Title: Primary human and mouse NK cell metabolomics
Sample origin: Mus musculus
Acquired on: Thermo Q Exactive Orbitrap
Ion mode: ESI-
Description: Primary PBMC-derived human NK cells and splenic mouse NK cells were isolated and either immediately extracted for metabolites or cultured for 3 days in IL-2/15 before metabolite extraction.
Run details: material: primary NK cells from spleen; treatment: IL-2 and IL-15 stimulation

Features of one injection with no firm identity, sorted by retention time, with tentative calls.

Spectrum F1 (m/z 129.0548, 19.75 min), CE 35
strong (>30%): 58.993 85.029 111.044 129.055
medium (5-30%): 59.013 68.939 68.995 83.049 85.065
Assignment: Assigned ions: 111.044 C6H7O2-, 85.065 C5H9O-, 85.029 C4H5O2-, 83.049 C5H7O-, 59.013 C2H3O2-. Ion formula probably C6H9O3-. The spectrum may be mixed.

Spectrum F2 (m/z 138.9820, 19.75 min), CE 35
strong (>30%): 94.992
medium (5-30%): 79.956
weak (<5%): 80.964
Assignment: Ion CH3N2O4S-, likely [M-H]- of CH4N2O4S; structure open.
Possible structures for CH4N2O4S [M-H]- (probability): sulfamoylcarbamic acid, NS(=O)(=O)NC(=O)O (in silico) 0.14 | none of these 0.86

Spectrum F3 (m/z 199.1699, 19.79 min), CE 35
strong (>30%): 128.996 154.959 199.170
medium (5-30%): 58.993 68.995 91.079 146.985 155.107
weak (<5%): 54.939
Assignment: Composition C12H23O2-; not identified further. The spectrum may be mixed.

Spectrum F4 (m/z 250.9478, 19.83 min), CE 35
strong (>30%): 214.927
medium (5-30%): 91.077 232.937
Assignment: Reads as inorganic or metal-containing ion. A better scan would help confirm this.

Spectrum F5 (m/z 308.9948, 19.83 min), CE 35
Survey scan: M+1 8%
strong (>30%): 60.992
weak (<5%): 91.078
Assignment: Candidate ion formulas, none certain: C9H11O8P2- (score 0.41, explains 72%).

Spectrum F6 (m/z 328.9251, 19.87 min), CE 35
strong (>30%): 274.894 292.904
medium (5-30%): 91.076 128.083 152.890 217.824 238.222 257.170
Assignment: Reads as inorganic or metal-containing ion.

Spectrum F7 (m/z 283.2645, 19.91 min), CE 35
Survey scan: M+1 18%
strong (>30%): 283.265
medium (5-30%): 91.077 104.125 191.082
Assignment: Ion formula probably C18H35O2-.

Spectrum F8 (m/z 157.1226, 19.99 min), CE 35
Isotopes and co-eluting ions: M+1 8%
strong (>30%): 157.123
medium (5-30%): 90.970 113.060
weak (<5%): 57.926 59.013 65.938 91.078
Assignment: Small ions: 91.078 C4H11O2-, 59.013 C2H3O2-.

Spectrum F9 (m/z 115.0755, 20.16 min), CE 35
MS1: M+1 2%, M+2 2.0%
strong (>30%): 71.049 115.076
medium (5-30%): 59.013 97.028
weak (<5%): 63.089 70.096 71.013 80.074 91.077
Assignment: Candidate ion formulas, none certain: C6H11O2- (score 0.65, explains 63%). The first would be C6H12O2 as [M-H]-. Under C6H11O2-: fragment formulas: 71.049 C4H7O-, 71.013 C3H3O2-, 59.013 C2H3O2-. Neutral losses: C4H8 to 59.013.

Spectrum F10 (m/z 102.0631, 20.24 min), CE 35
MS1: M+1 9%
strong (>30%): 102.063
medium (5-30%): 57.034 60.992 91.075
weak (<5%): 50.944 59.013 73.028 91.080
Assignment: Not annotated.

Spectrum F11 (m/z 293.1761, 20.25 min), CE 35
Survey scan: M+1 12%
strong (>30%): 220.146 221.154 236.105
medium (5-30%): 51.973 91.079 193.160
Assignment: Peaks explained: 221.154 C14H21O2-, 193.160 C13H21O-. [M-H]- of C17H26O4; a weak lead is CC(C)(C)C1=CC(O)(CCC(=O)O)C=C(C(C)(C)C)C1=O or something close to it.
Possible structures for C17H26O4 [M-H]- (probability): CC(C)(C)C1=CC(O)(CCC(=O)O)C=C(C(C)(C)C)C1=O 0.33 | 2-(3,5-ditert-butyl-4-hydroxyphenoxy)propanoic acid, CC(Oc1cc(C(C)(C)C)c(O)c(C(C)(C)C)c1)C(=O)O 0.10 | none of these 0.57

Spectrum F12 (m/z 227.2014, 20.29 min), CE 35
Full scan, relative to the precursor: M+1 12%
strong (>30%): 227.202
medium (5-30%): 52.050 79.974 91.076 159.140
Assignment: Fragments: 159.140 C9H19O2-, 91.076 C4H11O2-. Ion formula probably C14H27O2-.
Possible structures for C14H28O2 [M-H]- (probability): Myristic acid, CCCCCCCCCCCCCC(=O)O 0.30 | none of these 0.70

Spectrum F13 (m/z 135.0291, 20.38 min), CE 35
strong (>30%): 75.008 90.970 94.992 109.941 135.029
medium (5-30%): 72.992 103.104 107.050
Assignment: Neutral losses: C2H4O2 to 75.008. Small ions: 75.008 C2H3O3-, 72.992 C2HO3-. The spectrum may be mixed.

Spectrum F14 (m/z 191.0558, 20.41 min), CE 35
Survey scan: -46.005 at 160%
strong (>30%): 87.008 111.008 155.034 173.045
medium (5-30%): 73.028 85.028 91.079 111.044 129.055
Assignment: Main product ions: 173.045 C7H9O5-, 155.034 C7H7O4-, 129.055 C6H9O3-, 111.044 C6H7O2-, 111.008 C5H3O3-, 87.008 C3H3O3-. Ion formula probably C7H11O6-.

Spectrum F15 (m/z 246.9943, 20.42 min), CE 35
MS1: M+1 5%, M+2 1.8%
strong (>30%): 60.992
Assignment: Ion formula probably C10H9Cl2O3-.
Possible structures for C10H10Cl2O3 [M-H]- (probability): 4-(2,4-Dichlorophenoxy)butanoic acid, O=C(O)CCCOc1ccc(Cl)cc1Cl 0.30 | none of these 0.70

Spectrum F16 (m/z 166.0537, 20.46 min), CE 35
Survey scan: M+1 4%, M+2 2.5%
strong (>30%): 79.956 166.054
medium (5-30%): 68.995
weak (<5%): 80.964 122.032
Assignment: Candidate ion formulas, none certain: C5H12NO3S- (score 0.55, explains 60%). The first would be C5H13NO3S as [M-H]-.

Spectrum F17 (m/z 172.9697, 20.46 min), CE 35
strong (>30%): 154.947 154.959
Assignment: Reads as inorganic or metal-containing ion.

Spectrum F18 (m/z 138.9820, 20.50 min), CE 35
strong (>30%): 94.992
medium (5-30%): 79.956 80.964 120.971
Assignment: Ion CH3N2O4S-, likely [M-H]- of CH4N2O4S; structure open.
Possible structures for CH4N2O4S [M-H]- (probability): sulfamoylcarbamic acid, NS(=O)(=O)NC(=O)O (in silico) 0.14 | none of these 0.86

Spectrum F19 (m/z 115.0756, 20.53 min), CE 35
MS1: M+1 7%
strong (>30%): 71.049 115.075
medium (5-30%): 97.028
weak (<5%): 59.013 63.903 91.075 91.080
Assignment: Candidate ion formulas, none certain: C6H11O2- (score 0.60, explains 48%). The first would be C6H12O2 as [M-H]-. Under C6H11O2-: assigned ions: 71.049 C4H7O-, 59.013 C2H3O2-. Neutral losses: C4H8 to 59.013.

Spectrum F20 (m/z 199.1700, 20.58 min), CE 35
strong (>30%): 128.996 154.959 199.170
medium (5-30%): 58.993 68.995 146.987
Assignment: Composition C12H23O2-; not identified further. The spectrum may be mixed.

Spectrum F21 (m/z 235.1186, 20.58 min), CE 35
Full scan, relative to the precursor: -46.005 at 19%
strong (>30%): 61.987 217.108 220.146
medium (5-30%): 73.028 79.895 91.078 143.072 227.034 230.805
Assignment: Neutral losses: H2O to 217.108. Small ions: 91.078 C4H11O2-.

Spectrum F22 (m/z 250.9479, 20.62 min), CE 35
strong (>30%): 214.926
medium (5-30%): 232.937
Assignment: Reads as inorganic or metal-containing ion.
